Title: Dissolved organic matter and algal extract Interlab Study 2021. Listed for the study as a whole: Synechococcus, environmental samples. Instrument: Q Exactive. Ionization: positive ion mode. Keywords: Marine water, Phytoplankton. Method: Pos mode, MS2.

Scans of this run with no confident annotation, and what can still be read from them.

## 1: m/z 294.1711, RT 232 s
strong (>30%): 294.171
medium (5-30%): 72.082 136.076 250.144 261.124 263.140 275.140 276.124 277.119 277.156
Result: Ion formula probably C16H24NO4+. A better scan would help confirm this.

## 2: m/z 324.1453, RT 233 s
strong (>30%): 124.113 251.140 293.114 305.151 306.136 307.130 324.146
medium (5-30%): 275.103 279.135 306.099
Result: Ion formula probably C16H22NO6+. A better scan would help confirm this.

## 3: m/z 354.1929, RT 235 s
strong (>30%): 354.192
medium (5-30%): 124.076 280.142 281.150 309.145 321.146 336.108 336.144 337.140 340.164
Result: Ion formula probably C18H28NO6+. A better scan would help confirm this.

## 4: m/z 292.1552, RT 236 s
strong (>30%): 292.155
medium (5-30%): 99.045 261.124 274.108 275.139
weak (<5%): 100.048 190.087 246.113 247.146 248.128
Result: Ion formula probably C16H22NO4+.
Fragment ions: m/z 99.045 C5H7O2+ | m/z 190.087 C11H12NO2+ | m/z 246.113 C14H16NO3+ loss of C2H6O | m/z 248.128 C14H18NO3+ loss of C2H4O | m/z 292.155 C16H22NO4+ precursor

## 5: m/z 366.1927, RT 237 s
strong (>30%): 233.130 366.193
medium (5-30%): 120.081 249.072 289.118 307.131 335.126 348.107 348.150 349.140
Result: Ion formula probably C19H28NO6+.

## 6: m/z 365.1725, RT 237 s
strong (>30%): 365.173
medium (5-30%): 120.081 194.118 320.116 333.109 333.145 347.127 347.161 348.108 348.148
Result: Ion formula probably C18H25N2O6+.
Fragment ions: m/z 120.081 C8H10N+ | m/z 194.118 C11H16NO2+ | m/z 320.116 C16H18NO6+ loss of C2H7N | m/z 333.145 C17H21N2O5+ loss of CH4O | m/z 347.161 C18H23N2O5+ loss of H2O | m/z 348.148 C18H22NO6+ loss of NH3 | m/z 365.173 C18H25N2O6+ precursor

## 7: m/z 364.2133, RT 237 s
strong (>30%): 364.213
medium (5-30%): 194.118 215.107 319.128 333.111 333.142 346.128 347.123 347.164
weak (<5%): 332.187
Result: Ion formula probably C20H30NO5+. A better scan would help confirm this.

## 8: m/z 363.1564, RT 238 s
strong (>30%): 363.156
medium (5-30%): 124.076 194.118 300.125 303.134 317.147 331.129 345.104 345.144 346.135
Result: Ion formula probably C18H23N2O6+.
Fragment ions: m/z 124.076 C7H10NO+ | m/z 194.118 C11H16NO2+ | m/z 300.125 C17H18NO4+ loss of CH5NO2 | m/z 303.134 C16H19N2O4+ loss of C2H4O2 | m/z 331.129 C17H19N2O5+ loss of CH4O | m/z 345.144 C18H21N2O5+ loss of H2O | m/z 363.156 C18H23N2O6+ precursor

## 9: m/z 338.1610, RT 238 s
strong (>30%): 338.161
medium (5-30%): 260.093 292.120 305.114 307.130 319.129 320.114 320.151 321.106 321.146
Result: Ion formula probably C17H24NO6+. A better scan would help confirm this.
Fragment ions: m/z 260.093 C14H14NO4+ loss of C3H10O2 | m/z 292.120 C15H18NO5+ loss of C2H6O | m/z 320.151 C17H22NO5+ loss of H2O | m/z 338.161 C17H24NO6+ precursor

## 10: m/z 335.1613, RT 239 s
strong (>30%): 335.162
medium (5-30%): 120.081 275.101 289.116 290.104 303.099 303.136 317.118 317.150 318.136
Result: Ion C17H23N2O5+, likely [M+H]+ of C17H22N2O5; structure open.
Fragment ions: m/z 120.081 C8H10N+ | m/z 290.104 C15H16NO5+ loss of C2H7N | m/z 303.136 C16H19N2O4+ loss of CH4O | m/z 317.150 C17H21N2O4+ loss of H2O | m/z 318.136 C17H20NO5+ loss of NH3 | m/z 335.162 C17H23N2O5+ precursor

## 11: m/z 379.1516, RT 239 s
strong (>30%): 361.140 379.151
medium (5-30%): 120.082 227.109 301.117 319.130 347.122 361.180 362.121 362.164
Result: Ion formula probably C18H23N2O7+. A better scan would help confirm this.
Fragment ions: m/z 120.082 C8H10N+ | m/z 227.109 C15H15O2+ | m/z 301.117 C13H19NO7+• | m/z 319.130 C16H19N2O5+ loss of C2H4O2 | m/z 361.140 C18H21N2O6+ loss of H2O | m/z 379.151 C18H23N2O7+ precursor

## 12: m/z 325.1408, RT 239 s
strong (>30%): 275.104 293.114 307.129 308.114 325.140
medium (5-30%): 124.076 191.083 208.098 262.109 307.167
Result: Ion C15H21N2O6+, likely [M+H]+ of C15H20N2O6; structure open.
Fragment ions: m/z 124.076 C7H10NO+ | m/z 191.083 C10H11N2O2+ | m/z 208.098 C11H14NO3+ | m/z 262.109 C14H16NO4+ loss of CH5NO2 | m/z 275.104 C14H15N2O4+ loss of CH6O2 | m/z 293.114 C14H17N2O5+ loss of CH4O | m/z 307.129 C15H19N2O5+ loss of H2O | m/z 308.114 C15H18NO6+ loss of NH3 | m/z 325.140 C15H21N2O6+ precursor

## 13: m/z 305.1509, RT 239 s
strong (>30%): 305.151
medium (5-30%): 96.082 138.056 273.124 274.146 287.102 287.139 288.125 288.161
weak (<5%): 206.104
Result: Ion C16H21N2O4+, likely [M+H]+ of C16H20N2O4; structure open.
Possible structures (probability): Tomaymycin, CC=C1CC2C(OC)Nc3cc(O)c(OC)cc3C(=O)N2C1 as [M+H]+: 0.14 | Lycorine, OC1C=C2CCN3Cc4cc5c(cc4C(C1O)C23)OCO5 as [M+NH4]+: 0.05 | not listed: 0.81
Fragment ions: m/z 96.082 C6H10N+ | m/z 138.056 C7H8NO2+ | m/z 273.124 C15H17N2O3+ loss of CH4O | m/z 287.139 C16H19N2O3+ loss of H2O | m/z 288.125 C16H18NO4+ loss of NH3 | m/z 305.151 C16H21N2O4+ precursor

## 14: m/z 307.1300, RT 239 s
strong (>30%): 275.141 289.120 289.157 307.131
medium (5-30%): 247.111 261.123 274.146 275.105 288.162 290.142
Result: Ion formula probably C15H19N2O5+. A better scan would help confirm this.

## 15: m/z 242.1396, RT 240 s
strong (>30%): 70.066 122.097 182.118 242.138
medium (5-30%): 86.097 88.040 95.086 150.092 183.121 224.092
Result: [M+H]+ of C12H19NO4; best candidate, uncertain: C=C(C)C1CNC(C(=O)OC)C1CC(=O)OC. Likely class: Carboxylic acids and derivatives.
Possible structures for C12H19NO4 [M+H]+ (probability): C=C(C)C1CNC(C(=O)OC)C1CC(=O)OC: 0.59 | not listed: 0.41
Fragment ions: m/z 70.066 C4H8N+ | m/z 86.097 C5H12N+ | m/z 88.040 C3H6NO2+ | m/z 95.086 C7H11+ | m/z 122.097 C8H12N+ | m/z 150.092 C9H12NO+ loss of C3H8O3 | m/z 182.118 C10H16NO2+ loss of C2H4O2 | m/z 242.138 C12H20NO4+ precursor

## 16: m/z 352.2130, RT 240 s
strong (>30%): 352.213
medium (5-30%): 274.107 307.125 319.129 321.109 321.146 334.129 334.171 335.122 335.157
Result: Ion formula probably C19H30NO5+.

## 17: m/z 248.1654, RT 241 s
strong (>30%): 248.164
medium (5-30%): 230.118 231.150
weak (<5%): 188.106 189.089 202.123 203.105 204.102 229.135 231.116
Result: The ion is C15H22NO2+.

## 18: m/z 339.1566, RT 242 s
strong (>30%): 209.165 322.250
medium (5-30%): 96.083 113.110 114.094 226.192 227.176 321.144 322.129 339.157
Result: The ion is C16H23N2O6+. A better scan would help confirm this. Some main peaks are unassigned, so the spectrum may be mixed.

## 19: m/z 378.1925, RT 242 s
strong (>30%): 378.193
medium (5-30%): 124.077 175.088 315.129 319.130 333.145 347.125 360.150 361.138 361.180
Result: Ion formula probably C20H28NO6+. A better scan would help confirm this.
Fragment ions: m/z 124.077 C7H10NO+ | m/z 378.193 C20H28NO6+ precursor

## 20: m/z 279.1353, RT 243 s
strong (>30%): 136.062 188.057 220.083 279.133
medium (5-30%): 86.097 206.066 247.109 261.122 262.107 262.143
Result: Ion formula probably C14H19N2O4+. A better scan would help confirm this.

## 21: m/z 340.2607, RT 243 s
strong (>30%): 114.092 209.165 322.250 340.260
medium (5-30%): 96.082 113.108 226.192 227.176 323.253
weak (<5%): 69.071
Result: [M+H]+ of C18H33N3O3, probably O=C1CCCCCNC(=O)CCCCCNC(=O)CCCCCN1. Likely class: Lactams.
Possible structures for C18H33N3O3 [M+H]+ (probability): O=C1CCCCCNC(=O)CCCCCNC(=O)CCCCCN1: 0.75 | not listed: 0.25
Fragment ions: m/z 69.071 C5H9+ | m/z 96.082 C6H10N+ | m/z 113.108 C6H13N2+ | m/z 114.092 C6H12NO+ | m/z 209.165 C12H21N2O+ | m/z 226.192 C12H24N3O+ | m/z 227.176 C12H23N2O2+ | m/z 322.250 C18H32N3O2+ loss of H2O | m/z 340.260 C18H34N3O3+ precursor

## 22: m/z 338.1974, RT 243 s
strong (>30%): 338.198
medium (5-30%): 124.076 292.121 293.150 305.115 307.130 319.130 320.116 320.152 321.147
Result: Ion formula probably C18H28NO5+. A better scan would help confirm this.

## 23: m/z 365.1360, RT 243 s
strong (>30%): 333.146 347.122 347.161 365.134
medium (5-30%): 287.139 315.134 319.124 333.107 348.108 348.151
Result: Precursor loses NH3 to 348.108.

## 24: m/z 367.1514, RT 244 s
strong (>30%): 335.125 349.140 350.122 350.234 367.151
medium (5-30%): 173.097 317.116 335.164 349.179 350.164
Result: Ion formula probably C17H23N2O7+.
Fragment ions: m/z 173.097 C12H13O+ | m/z 317.116 C16H17N2O5+ loss of CH6O2 | m/z 335.125 C16H19N2O6+ loss of CH4O | m/z 349.140 C17H21N2O6+ loss of H2O | m/z 367.151 C17H23N2O7+ precursor

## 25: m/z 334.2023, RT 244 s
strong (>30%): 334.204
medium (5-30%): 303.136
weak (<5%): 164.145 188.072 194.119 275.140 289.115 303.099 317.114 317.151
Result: Ion formula probably C19H28NO4+.
Possible structures for C19H27NO4 [M+H]+ (probability): Drotebanol, COc1ccc2c(c1OC)C13CCN(C)C(C2)C1(O)CCC(O)C3: 0.31 | C=C1CCC2C(CN3CCOCC3)C(=O)OC2C2C1CC1OC12C: 0.05 | CC1=C2CC3OC3(C)C2C2OC(=O)C(CN3CCOCC3)C2CC1: 0.04 | not listed: 0.60
Fragment ions: m/z 164.145 C11H18N+ | m/z 188.072 C11H10NO2+ | m/z 194.119 C11H16NO2+ | m/z 334.204 C19H28NO4+ precursor

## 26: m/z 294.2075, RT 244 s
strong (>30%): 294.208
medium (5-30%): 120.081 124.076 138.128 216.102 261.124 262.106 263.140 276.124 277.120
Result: Ion C17H28NO3+, likely [M+H]+ of C17H27NO3; structure open.

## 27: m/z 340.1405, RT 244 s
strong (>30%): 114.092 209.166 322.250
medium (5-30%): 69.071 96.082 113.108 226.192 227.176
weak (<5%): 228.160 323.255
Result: Small ions: 113.108 C6H13N2+, 96.082 C6H10N+, 69.071 C5H9+.

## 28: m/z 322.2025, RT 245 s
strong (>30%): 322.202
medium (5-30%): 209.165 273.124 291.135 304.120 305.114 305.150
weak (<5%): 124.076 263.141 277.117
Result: Ion formula probably C18H28NO4+. A better scan would help confirm this.

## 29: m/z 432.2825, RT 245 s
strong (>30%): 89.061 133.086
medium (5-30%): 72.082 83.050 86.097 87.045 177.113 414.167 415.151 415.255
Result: [M+NH4]+ of C18H38O10, probably Nonaethylene glycol, OCCOCCOCCOCCOCCOCCOCCOCCOCCO. Likely class: Organooxygen compounds.
Possible structures for C18H38O10 [M+NH4]+ (probability): Nonaethylene glycol, OCCOCCOCCOCCOCCOCCOCCOCCOCCO: 0.82 | not listed: 0.18
Fragment ions: m/z 83.050 C5H7O+ | m/z 87.045 C4H7O2+ | m/z 89.061 C4H9O2+ from *CCOCCO | m/z 177.113 C8H17O4+ from *CCOCCOCCOCCO | m/z 415.255 C18H39O10+ loss of NH3

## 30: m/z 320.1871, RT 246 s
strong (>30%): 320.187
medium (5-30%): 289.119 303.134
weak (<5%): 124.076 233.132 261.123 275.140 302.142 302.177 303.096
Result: Ion formula probably C18H26NO4+. A better scan would help confirm this.
Fragment ions: m/z 302.177 C18H24NO3+ loss of H2O | m/z 320.187 C18H26NO4+ precursor
